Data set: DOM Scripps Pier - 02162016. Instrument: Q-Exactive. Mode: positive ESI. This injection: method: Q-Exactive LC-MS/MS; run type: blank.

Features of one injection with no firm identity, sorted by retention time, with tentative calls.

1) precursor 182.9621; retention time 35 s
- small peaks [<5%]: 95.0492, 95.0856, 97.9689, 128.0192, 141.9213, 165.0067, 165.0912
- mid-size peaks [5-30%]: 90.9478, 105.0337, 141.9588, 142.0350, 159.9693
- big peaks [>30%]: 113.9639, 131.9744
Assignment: Likely inorganic or metal-containing ion.

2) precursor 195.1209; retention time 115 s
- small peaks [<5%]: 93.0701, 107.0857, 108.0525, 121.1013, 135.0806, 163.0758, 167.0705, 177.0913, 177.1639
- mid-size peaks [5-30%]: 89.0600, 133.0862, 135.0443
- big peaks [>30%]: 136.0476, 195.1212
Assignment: The ion is C11H16NO2+. The selected precursor is its M+1 isotope peak.

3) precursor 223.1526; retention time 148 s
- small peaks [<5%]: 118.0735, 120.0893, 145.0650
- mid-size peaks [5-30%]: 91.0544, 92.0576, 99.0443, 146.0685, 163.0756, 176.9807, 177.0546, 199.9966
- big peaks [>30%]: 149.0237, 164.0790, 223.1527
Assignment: The ion is C13H20NO2+. The selected precursor is its M+1 isotope peak.

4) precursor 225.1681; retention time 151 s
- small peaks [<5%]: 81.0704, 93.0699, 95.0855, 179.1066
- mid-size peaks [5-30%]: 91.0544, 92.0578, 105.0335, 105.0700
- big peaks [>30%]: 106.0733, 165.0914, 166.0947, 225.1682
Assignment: The ion is C13H22NO2+. The selected precursor is its M+1 isotope peak.

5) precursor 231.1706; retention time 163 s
- mid-size peaks [5-30%]: 123.0807 [C8H11O+], 129.0554 [C6H9O3+], 139.0753 [C8H11O2+ (loss of C3H12N2O)], 153.0546, 164.9835, 185.0822, 226.9851, 231.1723 [C11H23N2O3+ precursor]
- big peaks [>30%]: 151.0755, 167.0707, 168.1024 [C9H14NO2+ (loss of C2H9NO)], 186.1125 [C9H16NO3+ (loss of C2H7N)]
Assignment: Best ion formula, uncertain: C11H23N2O3+.

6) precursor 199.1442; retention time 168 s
- small peaks [<5%]: 97.0078
- mid-size peaks [5-30%]: 98.0603 [C5H8NO+], 106.9921, 111.1170 [C8H15+ (loss of C2H4N2O2)], 139.1231 [C8H15N2+ (loss of C2H4O2)], 158.0032, 176.0134
- big peaks [>30%]: 125.0027, 140.1072 [C8H14NO+ (loss of C2H5NO)], 157.1339 [C8H17N2O+ (loss of C2H2O)], 199.1447 [C10H19N2O2+ precursor]
Assignment: Ion C10H19N2O2+, likely [M+H]+ of C10H18N2O2; structure open.
Candidates for C10H18N2O2 [M+H]+, with the chance of each: CC(=O)NCCCCN1CCCC1=O (in silico) (8%); N-(4-acetamidobutyl)-2-methylprop-2-enamide, C=C(C)C(=O)NCCCCNC(C)=O (6%); CC=CC(=O)NCCCCNC(C)=O (in silico) (4%); N-(5-acetamidopentyl)prop-2-enamide, C=CC(=O)NCCCCCNC(C)=O (in silico) (4%); other (78%)

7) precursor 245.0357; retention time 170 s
- small peaks [<5%]: 82.8819, 137.0145, 179.7911, 191.0014, 245.0359 [C10H10N2NaO2S+ precursor]
- mid-size peaks [5-30%]: 76.0163 [C3H3NNa+], 200.1474
- big peaks [>30%]: 192.0090 [C7H7NNaO2S+ (loss of C3H3N)]
Assignment: Best ion formula, uncertain: C10H10N2NaO2S+. Another ion of the same compound would help confirm this.

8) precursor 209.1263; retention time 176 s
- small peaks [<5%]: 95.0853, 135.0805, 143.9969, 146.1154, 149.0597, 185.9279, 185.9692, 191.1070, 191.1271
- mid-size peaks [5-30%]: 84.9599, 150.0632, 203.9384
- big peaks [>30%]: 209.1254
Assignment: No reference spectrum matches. No formula scored well. Small ions: 95.0853 C7H11+.

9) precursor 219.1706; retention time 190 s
- small peaks [<5%]: 75.0779, 89.0604 [C4H9O2+], 111.0817, 146.1353, 173.0964
- mid-size peaks [5-30%]: 139.0756, 172.9527, 195.9432
- big peaks [>30%]: 156.1021 [C8H14NO2+ (loss of C2H9NO)], 174.1126 [C8H16NO3+ (loss of C2H7N)]
Assignment: Ion C10H23N2O3+, likely [M+NH4]+ of C10H19NO3; structure open.

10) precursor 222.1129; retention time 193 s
- small peaks [<5%]: 91.0543 [C7H7+], 117.0700, 119.0493, 163.0399, 178.1229
- mid-size peaks [5-30%]: 119.0857 [C9H11+], 145.0650 [C10H9O+ (loss of C2H7NO2)], 222.1161
- big peaks [>30%]: 163.0756 [C10H11O2+ (loss of C2H5NO)]
Assignment: Best ion formula, uncertain: C12H16NO3+. A better scan would help confirm this.

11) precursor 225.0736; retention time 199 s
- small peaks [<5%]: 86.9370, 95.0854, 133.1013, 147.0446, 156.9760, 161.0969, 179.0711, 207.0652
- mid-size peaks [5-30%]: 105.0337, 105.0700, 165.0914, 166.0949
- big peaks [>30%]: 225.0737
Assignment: Best ion formula, uncertain: C9H14NaO5+. This spectrum alone may not be enough to confirm it.

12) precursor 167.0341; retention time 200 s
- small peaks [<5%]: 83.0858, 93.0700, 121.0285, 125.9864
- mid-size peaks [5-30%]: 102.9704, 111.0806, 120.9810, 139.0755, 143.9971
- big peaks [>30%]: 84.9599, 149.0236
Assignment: Ion C8H7O4+, likely [M+H]+ of C8H6O4; structure open. Some main peaks are unassigned, so the spectrum may be mixed.

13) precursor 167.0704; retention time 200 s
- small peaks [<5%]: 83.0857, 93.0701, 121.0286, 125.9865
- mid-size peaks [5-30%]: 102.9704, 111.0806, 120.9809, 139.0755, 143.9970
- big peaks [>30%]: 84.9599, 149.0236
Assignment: Best ion formula, uncertain: C9H11O3+. This spectrum alone may not be enough to confirm it. Some main peaks are unassigned, so the spectrum may be mixed.

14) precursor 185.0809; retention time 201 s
- mid-size peaks [5-30%]: 83.0859 [C6H11+], 93.0700 [C7H9+ (loss of C2H4O4)], 102.9703, 117.9797, 121.0047, 121.0650 [C8H9O+ (loss of CH2O2 + H2O)], 125.0598 [C7H9O2+ (loss of C2H4O2)], 125.9865, 130.0101, 143.9971, 167.0706 [C9H11O3+ (loss of H2O)]
- big peaks [>30%]: 84.9599, 111.0806 [C7H11O+ (loss of C2H2O3)], 139.0755 [C8H11O2+ (loss of CH2O2)]
Assignment: Best ion formula, uncertain: C9H13O4+. This spectrum alone may not be enough to confirm it.

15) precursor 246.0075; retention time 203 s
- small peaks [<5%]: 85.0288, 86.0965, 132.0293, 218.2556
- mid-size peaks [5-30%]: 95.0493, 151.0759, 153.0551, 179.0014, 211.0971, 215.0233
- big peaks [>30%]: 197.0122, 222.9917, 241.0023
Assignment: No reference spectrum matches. No formula scored well. Small ions: 95.0493 C6H7O+.
